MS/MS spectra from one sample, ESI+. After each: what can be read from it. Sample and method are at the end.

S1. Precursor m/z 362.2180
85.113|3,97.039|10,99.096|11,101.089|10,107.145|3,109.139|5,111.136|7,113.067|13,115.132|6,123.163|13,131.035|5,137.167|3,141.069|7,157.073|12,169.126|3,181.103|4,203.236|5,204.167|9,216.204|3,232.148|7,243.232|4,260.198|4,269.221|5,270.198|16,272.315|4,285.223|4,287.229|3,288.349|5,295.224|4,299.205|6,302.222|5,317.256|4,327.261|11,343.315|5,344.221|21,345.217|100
Composition C17H32NO7+; not identified further. A better scan would help confirm this. Retention 5.4 min.

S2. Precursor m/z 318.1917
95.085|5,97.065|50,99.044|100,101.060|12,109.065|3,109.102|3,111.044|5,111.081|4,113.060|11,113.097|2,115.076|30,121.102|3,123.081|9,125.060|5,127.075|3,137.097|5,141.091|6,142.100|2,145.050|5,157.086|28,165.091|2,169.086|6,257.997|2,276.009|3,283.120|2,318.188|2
Likely formula C15H24O6 ([M+NH4]+, ion C15H28NO6+). Retention 5.4 min.
Possible structures for C15H24O6 [M+NH4]+ (probability): CC=COC1C(C2COC(C)(C)O2)OC2OC(C)(C)OC21 0.11; other 0.89
Peak assignments: m/z 95.085 C7H11+; m/z 97.065 C6H9O+; m/z 99.044 C5H7O2+; m/z 101.060 C5H9O2+; m/z 111.044 C6H7O2+; m/z 113.060 C6H9O2+; m/z 115.076 C6H11O2+; m/z 123.081 C8H11O+; m/z 125.060 C7H9O2+; m/z 137.097 C9H13O+; m/z 141.091 C8H13O2+; m/z 145.050 C6H9O4+; m/z 157.086 C8H13O3+; m/z 169.086 C9H13O3+

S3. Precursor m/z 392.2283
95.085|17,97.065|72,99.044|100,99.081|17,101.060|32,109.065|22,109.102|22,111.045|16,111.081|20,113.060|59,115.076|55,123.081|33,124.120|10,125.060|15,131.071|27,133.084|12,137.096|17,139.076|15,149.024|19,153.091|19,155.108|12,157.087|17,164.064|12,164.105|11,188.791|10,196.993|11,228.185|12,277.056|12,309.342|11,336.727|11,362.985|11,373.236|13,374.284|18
Tentative composition C18H34NO8+. Retention 5.5 min.
Peak assignments: m/z 95.085 C7H11+; m/z 97.065 C6H9O+; m/z 99.044 C5H7O2+; m/z 99.081 C6H11O+; m/z 101.060 C5H9O2+; m/z 109.065 C7H9O+; m/z 109.102 C8H13+; m/z 111.045 C6H7O2+; m/z 111.081 C7H11O+; m/z 113.060 C6H9O2+; m/z 115.076 C6H11O2+; m/z 123.081 C8H11O+; m/z 125.060 C7H9O2+; m/z 131.071 C6H11O3+; m/z 137.096 C9H13O+; m/z 139.076 C8H11O2+; m/z 149.024 C8H5O3+; m/z 153.091 C9H13O2+; m/z 157.087 C8H13O3+

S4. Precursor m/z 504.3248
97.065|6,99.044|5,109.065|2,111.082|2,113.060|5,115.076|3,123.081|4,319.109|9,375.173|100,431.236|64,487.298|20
Tentative composition C29H47NO4P+. Retention 5.6 min.
Possible structures for C29H43O4P [M+NH4]+ (probability): CC(C)(C)c1cc2c(c(C(C)(C)C)c1)OP(=O)(O)Oc1c(cc(C(C)(C)C)cc1C(C)(C)C)C2 0.47; other 0.53
Peak assignments: m/z 97.065 C6H9O+; m/z 123.081 C8H11O+; m/z 319.109 C17H20O4P+; m/z 375.173 C21H28O4P+; m/z 431.236 C25H36O4P+; m/z 487.298 C29H44O4P+

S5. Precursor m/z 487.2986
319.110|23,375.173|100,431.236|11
Tentatively CC(C)(C)c1cc2c(c(C(C)(C)C)c1)OP(=O)(O)Oc1c(cc(C(C)(C)C)cc1C(C)(C)C)C2 (C29H43O4P, [M+H]+). Retention 5.6 min.
Possible structures for C29H43O4P [M+H]+ (probability): CC(C)(C)c1cc2c(c(C(C)(C)C)c1)OP(=O)(O)Oc1c(cc(C(C)(C)C)cc1C(C)(C)C)C2 0.54; CC(C)(C)c1ccc2c(C(C)(C)C)c1Cc1c(C(C)(C)C)ccc(c1C(C)(C)C)OP(=O)(O)O2 0.04; COP1(=O)Oc2c(cc(C(C)(C)C)cc2C(C)(C)C)-c2cc(C(C)(C)C)cc(C(C)(C)C)c2O1 0.04; CC(C)(C)c1cc2c(c(C(C)(C)C)c1)Cc1c(cc(C(C)(C)C)cc1C(C)(C)C)OP(=O)(O)O2 0.04; other 0.34
Peak assignments: m/z 319.110 C17H20O4P+; m/z 375.173 C21H28O4P+; m/z 431.236 C25H36O4P+

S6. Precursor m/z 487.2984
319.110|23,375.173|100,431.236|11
Tentatively CC(C)(C)c1cc2c(c(C(C)(C)C)c1)OP(=O)(O)Oc1c(cc(C(C)(C)C)cc1C(C)(C)C)C2 (C29H43O4P, [M+H]+). Class: Organic phosphoric acids and derivatives. Retention 5.8 min.
Possible structures for C29H43O4P [M+H]+ (probability): CC(C)(C)c1cc2c(c(C(C)(C)C)c1)OP(=O)(O)Oc1c(cc(C(C)(C)C)cc1C(C)(C)C)C2 0.54; CC(C)(C)c1ccc2c(C(C)(C)C)c1Cc1c(C(C)(C)C)ccc(c1C(C)(C)C)OP(=O)(O)O2 0.04; COP1(=O)Oc2c(cc(C(C)(C)C)cc2C(C)(C)C)-c2cc(C(C)(C)C)cc(C(C)(C)C)c2O1 0.04; CC(C)(C)c1cc2c(c(C(C)(C)C)c1)Cc1c(cc(C(C)(C)C)cc1C(C)(C)C)OP(=O)(O)O2 0.04; other 0.34
Peak assignments: m/z 319.110 C17H20O4P+; m/z 375.173 C21H28O4P+; m/z 431.236 C25H36O4P+

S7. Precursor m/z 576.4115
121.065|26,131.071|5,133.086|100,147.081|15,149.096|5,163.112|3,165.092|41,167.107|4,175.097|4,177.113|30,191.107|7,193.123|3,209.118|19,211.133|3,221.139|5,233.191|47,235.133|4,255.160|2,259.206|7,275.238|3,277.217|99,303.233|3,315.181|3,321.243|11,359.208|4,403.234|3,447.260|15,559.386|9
Tentatively Anapoe-X-114, CC(C)(C)CC(C)(C)c1ccc(OCCOCCOCCOCCOCCOCCOCCOCCO)cc1 (C30H54O9, [M+NH4]+). Class: Benzene and substituted derivatives. Retention 5.8 min.
Possible structures for C30H54O9 [M+NH4]+ (probability): Anapoe-X-114, CC(C)(C)CC(C)(C)c1ccc(OCCOCCOCCOCCOCCOCCOCCOCCO)cc1 0.61; other 0.39
Peak assignments: m/z 121.065 C8H9O+; m/z 131.071 C6H11O3+; m/z 133.086 C6H13O3+; m/z 147.081 C10H11O+; m/z 149.096 C10H13O+; m/z 165.092 C10H13O2+; m/z 177.113 C8H17O4+; m/z 191.107 C12H15O2+; m/z 209.118 C12H17O3+; m/z 221.139 C10H21O5+; m/z 233.191 C16H25O+; m/z 259.206 C18H27O+; m/z 277.217 C18H29O2+; m/z 447.260 C22H39O9+; m/z 559.386 C30H55O9+

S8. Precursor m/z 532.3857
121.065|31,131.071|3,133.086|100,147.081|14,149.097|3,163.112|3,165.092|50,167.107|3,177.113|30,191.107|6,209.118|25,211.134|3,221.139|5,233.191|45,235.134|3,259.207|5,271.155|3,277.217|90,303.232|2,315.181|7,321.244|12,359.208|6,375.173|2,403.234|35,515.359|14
[M+NH4]+ of C28H50O8, probably CC(C)(C)CC(C)(C)c1ccc(OCCOCCOCCOCCOCCOCCOCCO)cc1. Class: Benzene and substituted derivatives. Retention 5.9 min.
Possible structures for C28H50O8 [M+NH4]+ (probability): CC(C)(C)CC(C)(C)c1ccc(OCCOCCOCCOCCOCCOCCOCCO)cc1 0.73; other 0.27
Peak assignments: m/z 121.065 C8H9O+; m/z 147.081 C10H11O+; m/z 165.092 C10H13O2+; m/z 191.107 C12H15O2+; m/z 209.118 C12H17O3+; m/z 233.191 C16H25O+ (*CCOc1ccc(C(C)(C)CC(C)(C)C)cc1); m/z 259.207 C18H27O+; m/z 277.217 C18H29O2+ (*CCOCCOc1ccc(C(C)(C)CC(C)(C)C)cc1); m/z 315.181 C16H27O6+; m/z 359.208 C18H31O7+; m/z 403.234 C20H35O8+ (*c1ccc(OCCOCCOCCOCCOCCOCCOCCO)cc1); m/z 515.359 C28H51O8+

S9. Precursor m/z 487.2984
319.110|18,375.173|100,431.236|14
Tentatively CC(C)(C)c1cc2c(c(C(C)(C)C)c1)OP(=O)(O)Oc1c(cc(C(C)(C)C)cc1C(C)(C)C)C2 (C29H43O4P, [M+H]+). Class: Organic phosphoric acids and derivatives. Retention 5.9 min.
Possible structures for C29H43O4P [M+H]+ (probability): CC(C)(C)c1cc2c(c(C(C)(C)C)c1)OP(=O)(O)Oc1c(cc(C(C)(C)C)cc1C(C)(C)C)C2 0.53; CC(C)(C)c1ccc2c(C(C)(C)C)c1Cc1c(C(C)(C)C)ccc(c1C(C)(C)C)OP(=O)(O)O2 0.04; COP1(=O)Oc2c(cc(C(C)(C)C)cc2C(C)(C)C)-c2cc(C(C)(C)C)cc(C(C)(C)C)c2O1 0.04; CC(C)(C)c1cc2c(c(C(C)(C)C)c1)Cc1c(cc(C(C)(C)C)cc1C(C)(C)C)OP(=O)(O)O2 0.04; other 0.35
Peak assignments: m/z 319.110 C17H20O4P+; m/z 375.173 C21H28O4P+; m/z 431.236 C25H36O4P+

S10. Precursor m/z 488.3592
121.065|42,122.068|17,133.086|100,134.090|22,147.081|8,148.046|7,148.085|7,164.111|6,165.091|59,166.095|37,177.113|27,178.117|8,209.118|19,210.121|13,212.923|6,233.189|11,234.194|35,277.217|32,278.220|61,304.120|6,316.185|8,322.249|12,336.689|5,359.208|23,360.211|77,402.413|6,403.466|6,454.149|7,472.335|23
Tentatively CC(C)(C)CC(C)(C)c1ccc(OCCOCCOCCOCCOCCOCCO)cc1 (C26H46O7, [M+NH4]+). Retention 6.0 min.

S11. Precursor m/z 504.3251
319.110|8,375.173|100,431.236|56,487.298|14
Tentative composition C29H47NO4P+. Retention 6.1 min.
Possible structures for C29H43O4P [M+NH4]+ (probability): CC(C)(C)c1cc2c(c(C(C)(C)C)c1)OP(=O)(O)Oc1c(cc(C(C)(C)C)cc1C(C)(C)C)C2 0.47; other 0.53
Peak assignments: m/z 319.110 C17H20O4P+; m/z 375.173 C21H28O4P+; m/z 431.236 C25H36O4P+; m/z 487.298 C29H44O4P+

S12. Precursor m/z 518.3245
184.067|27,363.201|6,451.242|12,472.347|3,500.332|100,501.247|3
Composition C26H49NO7P+; not identified further. A better scan would help confirm this. Some main peaks are unassigned, so the spectrum may be mixed. Retention 6.1 min.

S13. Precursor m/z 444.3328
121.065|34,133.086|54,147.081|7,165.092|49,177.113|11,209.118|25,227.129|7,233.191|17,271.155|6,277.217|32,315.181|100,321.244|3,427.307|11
[M+NH4]+ of C24H42O6, probably CC(C)(C)CC(C)(C)c1ccc(OCCOCCOCCOCCOCCO)cc1. Retention 6.2 min.
Possible structures for C24H42O6 [M+NH4]+ (probability): CC(C)(C)CC(C)(C)c1ccc(OCCOCCOCCOCCOCCO)cc1 0.71; CCCCCC(C)(C)c1ccc(OCCOCCOCCOCCOCCO)cc1 0.04; other 0.25
Peak assignments: m/z 121.065 C8H9O+; m/z 147.081 C10H11O+; m/z 165.092 C10H13O2+; m/z 209.118 C12H17O3+; m/z 227.129 C12H19O4+; m/z 233.191 C16H25O+ (*CCOc1ccc(C(C)(C)CC(C)(C)C)cc1); m/z 271.155 C14H23O5+; m/z 315.181 C16H27O6+ (*c1ccc(OCCOCCOCCOCCOCCO)cc1); m/z 427.307 C24H43O6+

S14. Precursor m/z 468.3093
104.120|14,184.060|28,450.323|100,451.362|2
Composition C22H47NO7P+; not identified further. A better scan would help confirm this. Some main peaks are unassigned, so the spectrum may be mixed. Retention 6.2 min.

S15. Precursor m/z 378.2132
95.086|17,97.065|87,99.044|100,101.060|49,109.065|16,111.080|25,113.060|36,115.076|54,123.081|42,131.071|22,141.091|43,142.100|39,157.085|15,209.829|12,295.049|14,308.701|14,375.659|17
Candidate ion formulas, none certain: C17H32NO8+, score 0.86. Top candidate: [M+NH4]+ of C17H28O8. If C17H32NO8+: assigned ions: 157.085 C8H13O3+, 141.091 C8H13O2+, 131.071 C6H11O3+, 123.081 C8H11O+, 115.076 C6H11O2+, 113.060 C6H9O2+, 111.080 C7H11O+, 109.065 C7H9O+, 101.060 C5H9O2+, 99.044 C5H7O2+, 97.065 C6H9O+, 95.086 C7H11+. Retention 6.2 min.

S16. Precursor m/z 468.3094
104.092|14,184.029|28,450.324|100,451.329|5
Tentative composition C22H47NO7P+. Some main peaks are unassigned, so the spectrum may be mixed. Retention 6.4 min.

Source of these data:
Mass spectrometer: LTQ Velos ETD
Run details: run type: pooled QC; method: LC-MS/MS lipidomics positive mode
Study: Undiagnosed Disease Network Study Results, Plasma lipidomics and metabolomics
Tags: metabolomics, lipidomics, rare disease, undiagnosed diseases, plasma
